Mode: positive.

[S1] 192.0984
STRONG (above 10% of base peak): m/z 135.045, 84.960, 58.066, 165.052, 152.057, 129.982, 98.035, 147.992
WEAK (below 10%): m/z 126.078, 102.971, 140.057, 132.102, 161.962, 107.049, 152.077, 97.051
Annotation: Low-mass fragments fit 58.066 C3H8N+. RT = 3.7 min

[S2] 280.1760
STRONG (above 10% of base peak): m/z 218.139 [C10H20NO4+ loss of C2H6O2], 149.024, 150.027, 280.176 [C12H26NO6+ (precursor)], 132.102 [C6H14NO2+ loss of C6H12O4], 87.044 [C4H7O2+ loss of C8H19NO4], 70.065 [C4H8N+]
WEAK (below 10%): m/z 112.076 [C6H10NO+ loss of C6H16O5], 57.070 [C4H9+], 167.055, 233.932, 176.939, 194.139, 172.097, 126.078
Annotation: Ion formula probably C12H26NO6+. This spectrum alone may not be enough to confirm it. RT = 3.8 min

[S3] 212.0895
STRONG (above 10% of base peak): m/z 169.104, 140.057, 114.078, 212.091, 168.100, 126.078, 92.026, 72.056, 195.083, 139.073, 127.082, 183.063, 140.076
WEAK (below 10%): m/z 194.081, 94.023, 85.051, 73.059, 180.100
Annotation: Neutral losses: CO2 to 168.100. Low-mass fragments fit 72.056 C2H6N3+. RT = 3.8 min

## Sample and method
Acquired on: Q Exactive
Preparation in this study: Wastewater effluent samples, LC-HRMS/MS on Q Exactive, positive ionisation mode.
Material: wastewater effluent
Method: positive mode LC-MS/MS Q Exactive
Study: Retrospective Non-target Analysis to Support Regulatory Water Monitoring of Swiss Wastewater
Keywords: wastewater, wastewater effluent
